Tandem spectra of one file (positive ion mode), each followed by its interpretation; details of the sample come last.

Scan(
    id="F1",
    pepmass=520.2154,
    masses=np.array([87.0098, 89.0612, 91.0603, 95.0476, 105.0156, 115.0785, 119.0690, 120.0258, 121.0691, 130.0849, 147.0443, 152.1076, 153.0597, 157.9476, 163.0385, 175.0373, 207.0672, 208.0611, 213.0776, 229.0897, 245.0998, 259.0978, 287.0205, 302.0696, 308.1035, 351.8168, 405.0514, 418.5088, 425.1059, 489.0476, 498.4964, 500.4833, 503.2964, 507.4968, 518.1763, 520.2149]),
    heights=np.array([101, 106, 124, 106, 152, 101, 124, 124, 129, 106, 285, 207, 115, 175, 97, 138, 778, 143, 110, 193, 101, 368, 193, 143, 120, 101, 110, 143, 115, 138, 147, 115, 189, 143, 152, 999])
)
Likely formula C26H33NO10 ([M+H]+, ion C26H34NO10+). This scan alone may not settle the call. RT = 148 s.
Candidates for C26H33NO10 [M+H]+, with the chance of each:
CNCCc1ccc(OC2OC(COC(=O)C=Cc3cc(OC)c(O)c(OC)c3)C(O)C(O)C2O)cc1 (in silico), p=0.19
not listed, p=0.81
Assigned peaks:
520.2149 precursor
259.0978 C15H15O4+
245.0998 C11H17O6+
229.0897 C7H17O8+
208.0611 C10H10NO4+
175.0373 C10H7O3+
163.0385 C9H7O3+
152.1076 C9H14NO+
147.0443 C9H7O2+
130.0849 C6H12NO2+
119.0690 C5H11O3+
95.0476 C6H7O+

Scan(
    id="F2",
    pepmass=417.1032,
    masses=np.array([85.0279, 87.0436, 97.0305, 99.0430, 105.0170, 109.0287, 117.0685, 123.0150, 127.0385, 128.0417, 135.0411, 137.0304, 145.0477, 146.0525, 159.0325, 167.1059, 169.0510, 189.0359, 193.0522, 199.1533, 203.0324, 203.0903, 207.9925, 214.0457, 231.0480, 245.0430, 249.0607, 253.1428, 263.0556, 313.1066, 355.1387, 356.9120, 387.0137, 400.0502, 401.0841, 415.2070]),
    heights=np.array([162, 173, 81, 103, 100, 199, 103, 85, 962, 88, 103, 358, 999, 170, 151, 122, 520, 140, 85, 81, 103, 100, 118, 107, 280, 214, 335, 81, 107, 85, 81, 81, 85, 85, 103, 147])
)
Best ion formula, uncertain: C17H21O12+. RT = 153 s

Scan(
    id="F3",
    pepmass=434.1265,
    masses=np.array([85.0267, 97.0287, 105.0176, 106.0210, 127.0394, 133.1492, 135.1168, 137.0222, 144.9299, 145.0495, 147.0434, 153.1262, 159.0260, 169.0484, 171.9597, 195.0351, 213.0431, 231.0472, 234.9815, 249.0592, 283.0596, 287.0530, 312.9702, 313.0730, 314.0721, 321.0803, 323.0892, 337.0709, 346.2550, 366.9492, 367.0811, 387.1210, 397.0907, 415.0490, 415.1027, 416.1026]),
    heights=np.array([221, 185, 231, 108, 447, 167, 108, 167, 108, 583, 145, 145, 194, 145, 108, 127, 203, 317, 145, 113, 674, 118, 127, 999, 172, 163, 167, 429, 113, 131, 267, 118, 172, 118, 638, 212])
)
Best ion formula, uncertain: C17H24NO12+. RT = 154 s

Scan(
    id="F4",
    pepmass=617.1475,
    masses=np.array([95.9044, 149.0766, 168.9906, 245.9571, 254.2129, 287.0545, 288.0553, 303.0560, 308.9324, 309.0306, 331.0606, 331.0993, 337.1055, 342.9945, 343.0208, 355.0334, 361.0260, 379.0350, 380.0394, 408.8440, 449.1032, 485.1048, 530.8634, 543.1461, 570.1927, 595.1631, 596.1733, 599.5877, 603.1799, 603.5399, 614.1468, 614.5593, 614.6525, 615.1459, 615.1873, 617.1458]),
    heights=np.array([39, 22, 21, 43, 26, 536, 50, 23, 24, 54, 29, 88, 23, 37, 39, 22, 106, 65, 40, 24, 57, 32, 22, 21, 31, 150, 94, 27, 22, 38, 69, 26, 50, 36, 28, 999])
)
Likely formula C27H30O15 ([M+Na]+, ion C27H30NaO15+). RT = 154 s.
Candidates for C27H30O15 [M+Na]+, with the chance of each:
Luteolin 7-rutinoside, CC1OC(OCC2OC(Oc3cc(O)c4c(=O)cc(-c5ccc(O)c(O)c5)oc4c3)C(O)C(O)C2O)C(O)C(O)C1O, p=0.14
CC1OC(Oc2cc(O)c3c(=O)cc(-c4ccc(O)c(O)c4)oc3c2)C(O)C(O)C1OC1OC(CO)C(O)C(O)C1O, p=0.05
not listed, p=0.81
Assigned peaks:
617.1458 precursor
485.1048 C22H22NaO11+
361.0260 C9H13O15+
342.9945 C12H7O12+
303.0560 C8H15O12+

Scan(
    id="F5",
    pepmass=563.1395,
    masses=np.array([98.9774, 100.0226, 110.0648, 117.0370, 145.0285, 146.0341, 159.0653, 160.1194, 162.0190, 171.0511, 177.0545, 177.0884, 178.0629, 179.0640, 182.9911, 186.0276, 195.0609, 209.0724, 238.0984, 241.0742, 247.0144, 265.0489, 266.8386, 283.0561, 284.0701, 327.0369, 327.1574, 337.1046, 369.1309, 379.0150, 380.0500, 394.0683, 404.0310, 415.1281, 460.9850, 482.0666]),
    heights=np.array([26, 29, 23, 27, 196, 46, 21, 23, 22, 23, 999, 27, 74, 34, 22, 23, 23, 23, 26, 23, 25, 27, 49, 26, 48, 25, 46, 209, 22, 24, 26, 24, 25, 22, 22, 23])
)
Best ion formula, uncertain: C26H27O14+. RT = 155 s.
Candidates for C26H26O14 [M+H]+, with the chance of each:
COc1cc(C=CC(=O)OC(C(=O)O)C(O)C(OC(=O)C=Cc2ccc(O)c(OC)c2)C(O)C(=O)O)ccc1O, p=0.15
not listed, p=0.85
Assigned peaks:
337.1046 C20H17O5+
327.1574 C20H23O4+
177.0545 C10H9O3+
145.0285 C9H5O2+

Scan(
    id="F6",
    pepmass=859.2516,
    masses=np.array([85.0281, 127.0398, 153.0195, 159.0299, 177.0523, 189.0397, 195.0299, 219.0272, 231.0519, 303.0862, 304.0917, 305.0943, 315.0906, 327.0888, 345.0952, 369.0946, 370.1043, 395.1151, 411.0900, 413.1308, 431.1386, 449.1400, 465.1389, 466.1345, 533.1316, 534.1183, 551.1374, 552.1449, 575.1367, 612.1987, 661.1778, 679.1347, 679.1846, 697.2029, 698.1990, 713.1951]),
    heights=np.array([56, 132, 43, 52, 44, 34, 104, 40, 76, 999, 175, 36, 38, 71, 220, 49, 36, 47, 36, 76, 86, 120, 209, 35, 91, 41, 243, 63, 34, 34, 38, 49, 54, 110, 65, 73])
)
Likely formula C37H46O23 ([M+H]+, ion C37H47O23+). RT = 158 s.
Assigned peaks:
713.1951 C31H37O19+
679.1846 C31H35O17+
679.1347 C26H31O21+
551.1374 C25H27O14+
465.1389 C22H25O11+
369.0946 C20H17O7+
345.0952 C18H17O7+
303.0862 C16H15O6+
219.0272 C11H7O5+
195.0299 C9H7O5+
159.0299 C6H7O5+
153.0195 C7H5O4+
127.0398 C6H7O3+
85.0281 C4H5O2+

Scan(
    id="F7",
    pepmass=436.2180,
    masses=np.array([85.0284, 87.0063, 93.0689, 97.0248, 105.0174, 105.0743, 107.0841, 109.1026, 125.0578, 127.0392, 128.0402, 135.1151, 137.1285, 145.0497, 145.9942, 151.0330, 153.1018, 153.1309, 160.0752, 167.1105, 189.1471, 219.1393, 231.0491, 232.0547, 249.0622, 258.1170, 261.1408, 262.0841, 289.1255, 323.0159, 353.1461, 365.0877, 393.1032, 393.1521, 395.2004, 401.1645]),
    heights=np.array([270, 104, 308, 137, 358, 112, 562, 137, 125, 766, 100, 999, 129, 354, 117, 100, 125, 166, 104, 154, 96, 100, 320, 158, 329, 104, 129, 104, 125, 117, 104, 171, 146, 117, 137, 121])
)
Likely formula C19H30O10 ([M+NH4]+, ion C19H34NO10+). RT = 164 s.
Assigned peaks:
289.1255 C13H21O7+
258.1170 C8H20NO8+
249.0622 C9H13O8+
231.0491 C9H11O7+
219.1393 C14H19O2+
189.1471 C10H21O3+
160.0752 C10H10NO+
145.0497 C6H9O4+
127.0392 C6H7O3+
107.0841 C8H11+
105.0174 C3H5O4+
93.0689 C7H9+
87.0063 C3H3O3+
85.0284 C4H5O2+

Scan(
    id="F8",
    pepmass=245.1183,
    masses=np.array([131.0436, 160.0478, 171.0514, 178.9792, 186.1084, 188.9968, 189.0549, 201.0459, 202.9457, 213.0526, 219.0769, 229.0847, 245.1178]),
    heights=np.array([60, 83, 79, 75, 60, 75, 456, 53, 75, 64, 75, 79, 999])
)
Best ion formula, uncertain: C15H17O3+. RT = 165 s

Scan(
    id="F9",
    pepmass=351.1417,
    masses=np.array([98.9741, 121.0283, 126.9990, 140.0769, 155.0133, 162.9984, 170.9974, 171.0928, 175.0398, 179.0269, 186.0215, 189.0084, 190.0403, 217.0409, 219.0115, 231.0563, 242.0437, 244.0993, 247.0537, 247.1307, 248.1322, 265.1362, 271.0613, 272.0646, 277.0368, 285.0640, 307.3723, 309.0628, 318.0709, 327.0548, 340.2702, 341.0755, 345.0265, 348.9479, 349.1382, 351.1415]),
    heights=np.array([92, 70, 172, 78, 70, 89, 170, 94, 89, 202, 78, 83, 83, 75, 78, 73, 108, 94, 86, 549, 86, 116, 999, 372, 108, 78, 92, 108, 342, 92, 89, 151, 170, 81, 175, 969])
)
The ion is C16H24NaO7+. This scan alone may not settle the call. Much of the strong signal is not assigned to this ion. RT = 167 s

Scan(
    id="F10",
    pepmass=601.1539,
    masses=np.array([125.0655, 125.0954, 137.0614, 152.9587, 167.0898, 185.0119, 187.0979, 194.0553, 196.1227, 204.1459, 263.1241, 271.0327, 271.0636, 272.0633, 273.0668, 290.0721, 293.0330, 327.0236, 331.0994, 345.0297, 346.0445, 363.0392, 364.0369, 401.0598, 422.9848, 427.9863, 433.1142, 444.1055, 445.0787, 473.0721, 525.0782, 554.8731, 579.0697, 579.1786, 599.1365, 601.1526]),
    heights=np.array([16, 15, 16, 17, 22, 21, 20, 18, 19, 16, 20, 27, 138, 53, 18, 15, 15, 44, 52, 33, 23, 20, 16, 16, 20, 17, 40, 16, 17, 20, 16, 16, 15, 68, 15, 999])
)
Best ion formula, uncertain: C27H30NaO14+. RT = 169 s.
Assigned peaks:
601.1526 precursor
445.0787 C21H17O11+
433.1142 C21H21O10+
293.0330 C6H13O13+
271.0636 C8H15O10+
263.1241 C13H20NaO4+
187.0979 C9H15O4+
167.0898 C6H15O5+
125.0954 C8H13O+

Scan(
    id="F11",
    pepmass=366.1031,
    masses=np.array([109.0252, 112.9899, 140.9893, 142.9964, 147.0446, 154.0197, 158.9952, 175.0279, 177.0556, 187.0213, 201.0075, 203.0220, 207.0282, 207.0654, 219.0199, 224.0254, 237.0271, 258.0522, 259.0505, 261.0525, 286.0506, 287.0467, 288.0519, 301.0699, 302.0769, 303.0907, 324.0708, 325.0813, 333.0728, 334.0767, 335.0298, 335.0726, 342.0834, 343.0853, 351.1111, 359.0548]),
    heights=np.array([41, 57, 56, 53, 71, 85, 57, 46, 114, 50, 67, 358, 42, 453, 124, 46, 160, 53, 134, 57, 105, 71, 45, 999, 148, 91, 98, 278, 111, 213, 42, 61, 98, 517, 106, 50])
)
Reads as metal adduct ion. RT = 175 s

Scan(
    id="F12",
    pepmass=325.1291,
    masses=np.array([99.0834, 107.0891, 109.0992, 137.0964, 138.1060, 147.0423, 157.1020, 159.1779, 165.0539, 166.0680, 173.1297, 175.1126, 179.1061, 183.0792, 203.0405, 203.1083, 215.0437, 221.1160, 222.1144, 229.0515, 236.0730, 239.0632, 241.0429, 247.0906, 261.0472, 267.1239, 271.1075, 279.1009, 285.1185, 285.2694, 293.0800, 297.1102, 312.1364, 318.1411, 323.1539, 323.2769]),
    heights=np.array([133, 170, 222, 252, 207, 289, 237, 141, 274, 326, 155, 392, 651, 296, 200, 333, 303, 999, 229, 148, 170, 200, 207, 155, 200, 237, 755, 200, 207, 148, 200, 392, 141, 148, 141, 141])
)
The ion is C16H21O7+. This scan alone may not settle the call. Much of the strong signal is not assigned to this ion. RT = 178 s

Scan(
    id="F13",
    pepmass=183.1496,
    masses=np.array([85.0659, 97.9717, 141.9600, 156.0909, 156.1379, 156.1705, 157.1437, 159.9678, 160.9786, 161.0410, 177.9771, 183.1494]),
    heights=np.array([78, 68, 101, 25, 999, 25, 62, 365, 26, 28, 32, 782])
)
Likely formula C10H18N2O ([M+H]+, ion C10H19N2O+). This scan alone may not settle the call. RT = 180 s.
Assigned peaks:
183.1494 precursor
156.1379 C9H18NO+
85.0659 C5H9O+

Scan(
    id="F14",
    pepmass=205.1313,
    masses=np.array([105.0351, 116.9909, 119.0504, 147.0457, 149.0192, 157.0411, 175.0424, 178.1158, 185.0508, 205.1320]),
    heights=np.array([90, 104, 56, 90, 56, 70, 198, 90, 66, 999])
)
Best ion formula, uncertain: C10H18N2NaO+. This scan alone may not settle the call. RT = 180 s

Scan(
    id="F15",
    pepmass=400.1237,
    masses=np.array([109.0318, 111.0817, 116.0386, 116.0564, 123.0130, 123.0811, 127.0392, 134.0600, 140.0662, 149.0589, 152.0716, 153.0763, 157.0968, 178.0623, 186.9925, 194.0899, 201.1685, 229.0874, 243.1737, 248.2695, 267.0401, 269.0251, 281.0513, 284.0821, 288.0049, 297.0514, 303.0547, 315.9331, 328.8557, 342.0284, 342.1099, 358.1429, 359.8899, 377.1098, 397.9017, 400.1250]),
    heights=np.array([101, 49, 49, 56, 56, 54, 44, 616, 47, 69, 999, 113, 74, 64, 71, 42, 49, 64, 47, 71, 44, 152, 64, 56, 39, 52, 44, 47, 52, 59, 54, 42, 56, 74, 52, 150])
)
Best ion formula, uncertain: C17H22NO10+. RT = 181 s.
Assigned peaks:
400.1250 precursor
281.0513 C9H13O10+
229.0874 C14H13O3+
152.0716 C8H10NO2+
149.0589 C9H9O2+
134.0600 C8H8NO+
127.0392 C6H7O3+
123.0811 C8H11O+
111.0817 C7H11O+

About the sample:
Sample origin: Citrus sinensis
Instrument: maXis 4G
Study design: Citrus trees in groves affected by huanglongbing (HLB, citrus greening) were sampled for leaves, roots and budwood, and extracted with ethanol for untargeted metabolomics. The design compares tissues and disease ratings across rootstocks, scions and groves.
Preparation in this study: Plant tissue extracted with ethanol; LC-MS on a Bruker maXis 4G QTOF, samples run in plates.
Health: Sick
Hlb disease rating: 4.5
Material: Leaf
Genotype: rootstock: Swingle
Strain: Valencia
Title: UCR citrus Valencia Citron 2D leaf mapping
